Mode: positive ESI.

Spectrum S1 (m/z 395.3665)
145.101   999 = C11H13+
159.117   844 = C12H15+
395.367   712 = C29H47+ precursor
147.117   470 = C11H15+
133.100   402 = C10H13+
131.086   340 = C10H11+
105.070   332 = C8H9+
109.101   280 = C8H13+
161.132   246 = C12H17+
95.086   238 = C7H11+
173.132   236 = C13H17+
107.085   212 = C8H11+
81.071   192 = C6H9+
143.086   176 = C11H11+
Call: Tentative composition C29H47+. Likely class: Steroids and steroid derivatives. (p = 0.88). Retention 9.3 min.
Chance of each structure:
  Ikshusterol, CCC(CCC(C)C1CCC2C3C(O)C=C4CC(O)CCC4(C)C3CCC12C)C(C)C as [M+H-2H2O]+, p=0.19
  Stigmast-4-ene-3,6-diol, CCC(CCC(C)C1CCC2C3CC(O)C4=CC(O)CCC4(C)C3CCC12C)C(C)C as [M+H-2H2O]+, p=0.04
  CCC(CCC(C)C1CCC2C3C=CC4=CC=CCC4(C)C3CCC12C)C(C)C as [M+H]+, p=0.04
  something else, p=0.73

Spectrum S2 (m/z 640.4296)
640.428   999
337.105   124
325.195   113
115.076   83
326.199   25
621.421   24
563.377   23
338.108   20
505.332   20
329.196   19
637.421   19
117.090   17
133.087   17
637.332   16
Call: Candidate ion formulas, none certain: C35H63NO7P+ 0.10. Retention 8.7 min.

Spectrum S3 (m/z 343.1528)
163.075   999 = C10H11O2+
105.034   910 = C7H5O+
106.037   112
164.079   85
341.261   75
340.358   41
341.202   37
Call: [M+H]+ of C20H22O5; best candidate, uncertain: Di(propylene glycol) dibenzoate, CC(COCC(C)OC(=O)c1ccccc1)OC(=O)c1ccccc1. Likely class: Benzene and substituted derivatives. (p = 0.61). Retention 10.0 min.
Chance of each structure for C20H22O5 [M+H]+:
  Di(propylene glycol) dibenzoate, CC(COCC(C)OC(=O)c1ccccc1)OC(=O)c1ccccc1, p=0.61
  2-(2-benzoyloxypropoxy)propyl benzoate, CC(COC(=O)c1ccccc1)OCC(C)OC(=O)c1ccccc1, p=0.11
  3-(3-benzoyloxypropoxy)propyl benzoate, O=C(OCCCOCCCOC(=O)c1ccccc1)c1ccccc1, p=0.10
  2-(1-benzoyloxypropan-2-yloxy)propyl benzoate, CC(COC(=O)c1ccccc1)OC(C)COC(=O)c1ccccc1, p=0.09
  something else, p=0.09

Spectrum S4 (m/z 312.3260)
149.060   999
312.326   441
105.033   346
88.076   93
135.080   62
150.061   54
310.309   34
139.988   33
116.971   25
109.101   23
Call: Ion formula C20H42NO+; adduct and structure open. A better scan would help confirm this. Much of the strong signal is not assigned to this ion. Retention 8.9 min.

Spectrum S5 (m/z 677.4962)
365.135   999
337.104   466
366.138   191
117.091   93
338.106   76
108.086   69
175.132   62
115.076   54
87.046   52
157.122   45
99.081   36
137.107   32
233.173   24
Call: Small ions: 87.046 C4H7O2+. Candidate ion formulas, none certain: C38H70NaO8+ 0.18. Retention 9.0 min.

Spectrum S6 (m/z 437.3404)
437.341   999 = C30H45O2+ precursor
287.236   103 = C20H31O+
235.169   51 = C15H23O2+
189.164   46 = C14H21+
233.190   45 = C16H25O+
175.146   43
149.094   42 = C10H13O+
419.336   37 = C30H43O+ (H2O lost)
423.360   35
107.085   33 = C8H11+
135.115   33
121.102   28 = C9H13+
137.133   28 = C10H17+
109.102   28 = C8H13+
Call: Likely formula C30H44O2 ([M+H]+, ion C30H45O2+). A better scan would help confirm this. (p = 0.70). Retention 8.9 min.
Chance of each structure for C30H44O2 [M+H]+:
  CC1CCC2(C)CCC3(C)C(=CC(=O)C4C5(C)C=CC(=O)C(C)(C)C5CCC43C)C2C1C (in silico), p=0.10
  CC1(C)CCC2(C)CCC3(C)C(=CC(=O)C4C5(C)C=CC(=O)C(C)(C)C5CCC43C)C2C1 (in silico), p=0.09
  something else, p=0.81

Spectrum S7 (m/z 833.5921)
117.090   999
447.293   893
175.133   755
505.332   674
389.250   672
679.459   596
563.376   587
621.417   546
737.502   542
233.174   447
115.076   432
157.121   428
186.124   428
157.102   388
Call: Unassigned. Retention 10.0 min.

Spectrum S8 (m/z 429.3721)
429.372   999 = C29H49O2+ precursor
411.360   210 = C29H47O+ (H2O lost)
175.110   148
393.351   109 = C29H45+ (2 H2O lost)
159.118   98 = C12H15+
157.100   69 = C12H13+
109.102   69 = C8H13+
123.118   61 = C9H15+
95.087   61 = C7H11+
121.102   61 = C9H13+
412.368   60
161.096   55 = C11H13O+
271.206   54 = C19H27O+
217.162   53 = C15H21O+
Call: Tentatively CCC(CCC(C)C1CCC2C3C(=O)C=C4CC(O)CCC4(C)C3CCC12C)C(C)C or a related isomer (C29H48O2, [M+H]+). Likely class: Steroids and steroid derivatives. (p = 0.50). Retention 9.4 min.
Chance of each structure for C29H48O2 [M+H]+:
  CCC(CCC(C)C1CCC2C3C(=O)C=C4CC(O)CCC4(C)C3CCC12C)C(C)C, p=0.24
  6alpha-hydroxystigmast-4-en-3-one, CCC(CCC(C)C1CCC2C3CC(O)C4=CC(=O)CCC4(C)C3CCC12C)C(C)C, p=0.10
  CCC(CCC(C)C1CCC2C3C(C=O)=C4CC(O)CCC4(C)C3CCC12C)C(C)C, p=0.05
  something else, p=0.61

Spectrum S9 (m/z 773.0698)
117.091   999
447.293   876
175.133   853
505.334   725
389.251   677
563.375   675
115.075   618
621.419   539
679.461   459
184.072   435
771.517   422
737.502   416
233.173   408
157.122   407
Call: Unassigned. Retention 9.7 min.

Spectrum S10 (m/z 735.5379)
117.091   999 = C6H13O2+
175.132   836 = C9H19O3+
108.086   808
157.122   543 = C9H17O2+
184.072   534 = C5H15NO4P+
115.076   492 = C6H11O2+
233.174   426
87.045   405 = C4H7O2+
99.080   385 = C6H11O+
137.106   382 = C8H13N2+
166.126   216
367.268   175 = C25H35O2+
173.116   115 = C9H17O3+
291.216   115
Call: Tentative composition C42H76N2O6P+. A better scan would help confirm this. (p = 0.78). Retention 9.4 min.

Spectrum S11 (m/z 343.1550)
105.034   999 = C7H5O+
163.075   965 = C10H11O2+
164.078   113
106.037   59
165.083   30
Call: [M+H]+ of C20H22O5; best candidate, uncertain: Di(propylene glycol) dibenzoate, CC(COCC(C)OC(=O)c1ccccc1)OC(=O)c1ccccc1. Likely class: Benzene and substituted derivatives. (p = 0.61). Retention 8.8 min.
Chance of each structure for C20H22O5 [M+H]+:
  Di(propylene glycol) dibenzoate, CC(COCC(C)OC(=O)c1ccccc1)OC(=O)c1ccccc1, p=0.61
  2-(2-benzoyloxypropoxy)propyl benzoate, CC(COC(=O)c1ccccc1)OCC(C)OC(=O)c1ccccc1, p=0.11
  3-(3-benzoyloxypropoxy)propyl benzoate, O=C(OCCCOCCCOC(=O)c1ccccc1)c1ccccc1, p=0.10
  2-(1-benzoyloxypropan-2-yloxy)propyl benzoate, CC(COC(=O)c1ccccc1)OC(C)COC(=O)c1ccccc1, p=0.09
  something else, p=0.09

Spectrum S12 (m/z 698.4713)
698.470   999 = C38H69NO8P+ precursor
115.075   52 = C6H11O2+
339.290   47 = C21H39O3+
445.274   30 = C23H42O6P+
117.089   26
156.096   24
447.293   24
337.103   20
175.131   18
387.233   18 = C20H36O5P+
89.061   17
621.423   16
679.450   16
389.253   16
Call: A weak lead: PC 30:4, C38H68NO8P, [M+H]+. A better scan would help confirm this. (p = 0.67). Retention 9.2 min.

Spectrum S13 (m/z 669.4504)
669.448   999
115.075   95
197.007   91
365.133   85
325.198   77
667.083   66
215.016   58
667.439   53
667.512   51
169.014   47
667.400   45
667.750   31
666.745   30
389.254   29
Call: Tentative composition C35H67NaO8P+. This ion alone may not settle the call. Retention 9.0 min.

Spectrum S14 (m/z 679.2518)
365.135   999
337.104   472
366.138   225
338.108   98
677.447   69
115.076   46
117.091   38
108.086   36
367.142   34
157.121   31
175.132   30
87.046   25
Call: Candidate ion formulas, none certain: C40H39O10+ 0.23. Retention 9.1 min.

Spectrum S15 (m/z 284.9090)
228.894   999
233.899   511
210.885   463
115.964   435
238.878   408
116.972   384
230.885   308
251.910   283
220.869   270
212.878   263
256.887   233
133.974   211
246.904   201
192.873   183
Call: Likely inorganic or metal-containing ion. (p = 0.80). Retention 10.3 min.

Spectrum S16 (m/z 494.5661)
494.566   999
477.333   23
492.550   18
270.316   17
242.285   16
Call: Ion formula C34H72N+; adduct and structure open. Retention 8.7 min.

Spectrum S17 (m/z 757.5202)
757.520   999 = C42H75N2NaO6P+ precursor
184.073   140
447.291   46
117.091   39 = C6H13O2+
505.333   34
621.416   29
389.250   27
563.375   27
175.132   25 = C9H19O3+
679.462   23
186.123   20
737.503   19
157.104   16
331.208   16
Call: Tentative composition C42H75N2NaO6P+. This ion alone may not settle the call. (p = 0.83). Retention 9.4 min.

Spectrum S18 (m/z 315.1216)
149.059   999 = C9H9O2+ (*CCOC(=O)c1ccccc1)
105.035   344 = C7H5O+ benzoyl
150.062   131
95.049   23
106.037   22
Call: Likely Diethylene glycol dibenzoate, O=C(OCCOCCOC(=O)c1ccccc1)c1ccccc1 (C18H18O5, [M+H]+). A better scan would help confirm this. (p = 0.81). Retention 9.5 min.
Chance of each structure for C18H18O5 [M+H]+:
  Diethylene glycol dibenzoate, O=C(OCCOCCOC(=O)c1ccccc1)c1ccccc1, p=0.81
  something else, p=0.19

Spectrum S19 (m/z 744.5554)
184.073   999 = C5H15NO4P+
117.091   913 = C6H13O2+
447.291   765 = C23H44O6P+
505.334   736 = C26H50O7P+
175.133   731 = C9H19O3+
389.249   716
621.415   621
563.374   617 = C29H56O8P+
115.075   458 = C6H11O2+
679.460   410
233.175   410 = C12H25O4+
157.121   335 = C9H17O2+
157.104   305
331.207   274
Call: Tentative composition C41H79NO8P+. Likely class: Glycerophospholipids. (p = 0.75). Retention 9.5 min.

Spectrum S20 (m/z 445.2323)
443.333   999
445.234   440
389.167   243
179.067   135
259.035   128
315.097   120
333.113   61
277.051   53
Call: Tentative composition C20H39NaO7P+. Retention 9.7 min.

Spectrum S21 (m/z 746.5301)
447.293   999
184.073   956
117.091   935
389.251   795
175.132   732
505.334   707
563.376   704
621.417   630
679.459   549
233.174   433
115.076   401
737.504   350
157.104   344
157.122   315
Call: Candidate ion formulas, none certain: C40H77NO9P+ 0.18. Retention 9.4 min.

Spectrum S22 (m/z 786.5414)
786.542   999 = C44H78NNaO7P+ precursor
184.073   225
563.377   47
447.293   46
505.334   44
621.418   41
117.091   40 = C6H13O2+
389.250   39
175.132   34 = C9H19O3+
679.462   29
737.504   23
157.103   20 = C12H13+
233.173   18 = C12H25O4+
186.124   18 = C11H17NNa+
Call: Tentative composition C44H78NNaO7P+. This ion alone may not settle the call. (p = 0.79). Retention 9.6 min.

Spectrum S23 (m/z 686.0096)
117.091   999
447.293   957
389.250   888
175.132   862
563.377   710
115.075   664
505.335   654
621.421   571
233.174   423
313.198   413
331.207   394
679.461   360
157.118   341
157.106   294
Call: Unknown. Retention 9.1 min.

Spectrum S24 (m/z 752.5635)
447.292   999 = C23H44O6P+
117.091   952 = C6H13O2+
505.336   838
389.249   826
361.274   763 = C23H37O3+
563.377   745
175.132   727 = C9H19O3+
621.418   727
679.460   599
186.123   555
115.075   436 = C6H11O2+
313.197   406 = C24H25+
233.173   403 = C12H25O4+
157.103   389 = C12H13+
Call: Tentative composition C43H79NO7P+. A better scan would help confirm this. (p = 0.52). Retention 9.5 min.

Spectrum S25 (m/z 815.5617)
815.563   999 = C46H81NaO8P+ precursor
447.291   56
505.334   49
117.091   45 = C6H13O2+
563.377   44
621.419   44
679.459   39
389.251   38
737.503   29
186.124   27
175.133   27 = C9H19O3+
157.103   21 = C12H13+
233.175   20 = C12H25O4+
795.546   18
Call: Tentative composition C46H81NaO8P+. This ion alone may not settle the call. (p = 0.73). Retention 9.8 min.

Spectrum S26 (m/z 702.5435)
339.289   999 = C21H39O3+
365.136   793
340.293   195
364.262   159
561.534   105 = C34H74O3P+
279.270   63 = C19H35O+
365.095   62
135.116   57 = C10H15+
311.255   55
341.293   52
562.530   49 = C33H73NO3P+
111.119   49 = C8H15+
265.255   43 = C18H33O+
247.245   42 = C18H31+
Call: Tentative composition C39H77NO7P+. A better scan would help confirm this. (p = 0.83). Retention 9.9 min.

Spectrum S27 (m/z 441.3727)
441.372   999 = C30H49O2+ precursor
287.237   121 = C20H31O+
438.501   56
149.096   55 = C10H13O+
235.169   49 = C15H23O2+
233.189   46 = C16H25O+
135.116   45 = C10H15+
438.343   44
177.165   42 = C13H21+
189.161   38
149.132   34 = C11H17+
191.178   34 = C14H23+
137.132   33 = C10H17+
121.102   29 = C9H13+
Call: Likely 11-oxo-alpha-amyrin, CC1CCC2(C)CCC3(C)C(=CC(=O)C4C5(C)CCC(O)C(C)(C)C5CCC43C)C2C1C or a close isomer (C30H48O2, [M+H]+). Likely class: Prenol lipids. (p = 0.80). Retention 9.0 min.
Chance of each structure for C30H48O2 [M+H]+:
  11-oxo-alpha-amyrin, CC1CCC2(C)CCC3(C)C(=CC(=O)C4C5(C)CCC(O)C(C)(C)C5CCC43C)C2C1C, p=0.21
  11-oxo-beta-amyrin, CC1(C)CCC2(C)CCC3(C)C(=CC(=O)C4C5(C)CCC(O)C(C)(C)C5CCC43C)C2C1, p=0.15
  something else, p=0.64

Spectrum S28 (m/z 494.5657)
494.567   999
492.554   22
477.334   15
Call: Ion formula C34H72N+; adduct and structure open. Retention 8.7 min.

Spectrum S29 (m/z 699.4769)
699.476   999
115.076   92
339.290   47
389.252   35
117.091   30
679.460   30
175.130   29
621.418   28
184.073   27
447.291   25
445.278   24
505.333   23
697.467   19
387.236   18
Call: No annotation. Retention 9.1 min.

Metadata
Species: Homo sapiens
Acquired on: maXis
Preparation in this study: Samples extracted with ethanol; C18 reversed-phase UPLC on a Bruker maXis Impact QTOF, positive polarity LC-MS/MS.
Study design: Untargeted metabolomics of late preterm infants sampled at three body sites: skin, oral cavity and stool. The design compares the metabolite profiles of the body sites, with solvent and swab blanks and standard mixes as controls.
Sample: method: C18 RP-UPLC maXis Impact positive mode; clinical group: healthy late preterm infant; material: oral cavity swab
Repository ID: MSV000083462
